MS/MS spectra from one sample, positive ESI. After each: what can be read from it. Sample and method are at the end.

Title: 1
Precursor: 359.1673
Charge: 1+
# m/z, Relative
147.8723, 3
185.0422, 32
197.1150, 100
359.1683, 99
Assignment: C15H28NaO8+; most likely C15H28O8 as [M+Na]+. No structure assigned. A better scan would help confirm this. It comes off at 2.3 min.
Annotated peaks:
- 185.0422 C6H10NaO5+
- 197.1150 C9H18NaO3+
- 359.1683 precursor

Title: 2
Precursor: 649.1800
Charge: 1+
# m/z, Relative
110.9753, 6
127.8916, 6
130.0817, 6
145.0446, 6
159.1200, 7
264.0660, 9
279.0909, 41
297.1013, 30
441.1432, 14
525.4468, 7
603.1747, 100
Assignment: Mass differences fit CH2O2 to 603.1747. Candidate ion formulas, none certain: C27H37O16S+ (score 0.19, explains 83%). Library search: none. It comes off at 2.7 min.

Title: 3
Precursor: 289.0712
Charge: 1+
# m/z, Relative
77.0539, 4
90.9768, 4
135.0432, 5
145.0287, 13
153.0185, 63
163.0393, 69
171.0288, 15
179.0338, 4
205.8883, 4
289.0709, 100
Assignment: [M+H]+ of C15H12O6; probably Eriodictyol, O=C1CC(c2ccc(O)c(O)c2)Oc2cc(O)cc(O)c21 or a near isomer. Class: Linear 1,3-diarylpropanoids. It comes off at 2.7 min.
Ranked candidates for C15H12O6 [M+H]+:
- Eriodictyol, O=C1CC(c2ccc(O)c(O)c2)Oc2cc(O)cc(O)c21 46%
- 2',3,4,4',6'-pentahydroxychalcone, O=C(C=Cc1ccc(O)c(O)c1)c1c(O)cc(O)cc1O 22%
- not listed 32%
Annotated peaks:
- 135.0432 C8H7O2+
- 145.0287 C9H5O2+
- 153.0185 C7H5O4+
- 163.0393 C9H7O3+
- 171.0288 C7H7O5+
- 179.0338 C9H7O4+
- 289.0709 precursor

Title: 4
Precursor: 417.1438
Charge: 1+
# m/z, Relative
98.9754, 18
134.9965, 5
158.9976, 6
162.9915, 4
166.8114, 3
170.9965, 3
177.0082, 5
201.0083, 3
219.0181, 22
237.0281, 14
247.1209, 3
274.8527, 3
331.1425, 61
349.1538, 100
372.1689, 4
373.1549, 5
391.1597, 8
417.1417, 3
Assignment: Likely metal adduct ion. It comes off at 3.6 min.

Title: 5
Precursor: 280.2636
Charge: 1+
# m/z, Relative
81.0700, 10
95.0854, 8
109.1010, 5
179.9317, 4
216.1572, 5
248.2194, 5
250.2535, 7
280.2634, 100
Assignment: C18H34NO+; most likely C18H33NO as [M+H]+. No structure assigned. It comes off at 4.9 min.
Annotated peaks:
- 81.0700 C6H9+
- 95.0854 C7H11+
- 109.1010 C8H13+
- 250.2535 C17H32N+ (loss of CH2O)
- 280.2634 precursor

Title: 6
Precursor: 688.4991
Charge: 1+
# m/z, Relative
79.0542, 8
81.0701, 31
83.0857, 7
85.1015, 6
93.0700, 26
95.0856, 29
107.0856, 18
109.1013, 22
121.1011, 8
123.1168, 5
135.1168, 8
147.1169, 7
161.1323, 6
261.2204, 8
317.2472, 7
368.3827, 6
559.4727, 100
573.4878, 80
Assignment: Fragments with one fitting formula: 161.1323 C12H17+, 147.1169 C11H15+, 135.1168 C10H15+, 123.1168 C9H15+, 121.1011 C9H13+, 109.1013 C8H13+, 107.0856 C8H11+, 95.0856 C7H11+, 93.0700 C7H9+, 85.1015 C6H13+, 83.0857 C6H11+, 81.0701 C6H9+, 79.0542 C6H7+. No confident formula. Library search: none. It comes off at 5.2 min.

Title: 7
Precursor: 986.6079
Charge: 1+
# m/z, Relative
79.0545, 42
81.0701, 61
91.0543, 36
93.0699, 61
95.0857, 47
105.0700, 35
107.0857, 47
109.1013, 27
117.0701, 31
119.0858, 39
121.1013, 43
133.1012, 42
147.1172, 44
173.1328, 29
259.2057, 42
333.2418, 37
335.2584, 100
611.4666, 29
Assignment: Fragments with one fitting formula: 173.1328 C13H17+, 147.1172 C11H15+, 133.1012 C10H13+, 121.1013 C9H13+, 119.0858 C9H11+, 117.0701 C9H9+, 109.1013 C8H13+, 107.0857 C8H11+, 105.0700 C8H9+, 95.0857 C7H11+, 93.0699 C7H9+, 91.0543 C7H7+, 81.0701 C6H9+, 79.0545 C6H7+. No confident formula. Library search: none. It comes off at 5.6 min.

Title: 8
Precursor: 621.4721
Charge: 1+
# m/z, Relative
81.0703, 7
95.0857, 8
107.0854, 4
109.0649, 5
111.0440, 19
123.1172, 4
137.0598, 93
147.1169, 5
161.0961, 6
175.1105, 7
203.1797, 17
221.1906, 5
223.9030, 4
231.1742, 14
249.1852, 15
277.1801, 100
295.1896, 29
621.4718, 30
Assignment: Tentative composition C37H65O7+. It comes off at 6.2 min.
Annotated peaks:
- 81.0703 C6H9+
- 95.0857 C7H11+
- 107.0854 C8H11+
- 109.0649 C7H9O+
- 111.0440 C6H7O2+
- 123.1172 C9H15+
- 137.0598 C8H9O2+
- 147.1169 C11H15+
- 161.0961 C11H13O+
- 203.1797 C15H23+
- 221.1906 C15H25O+
- 231.1742 C16H23O+
- 249.1852 C16H25O2+
- 277.1801 C17H25O3+
- 295.1896 C17H27O4+
- 621.4718 precursor

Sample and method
Source: Cucumis melo
MS platform: q-exactive
Treatment: untreated seeds (control)
Material: leaf
Time: 45 days plant
Study: Bacterized plants 2 - control and 3610
Repository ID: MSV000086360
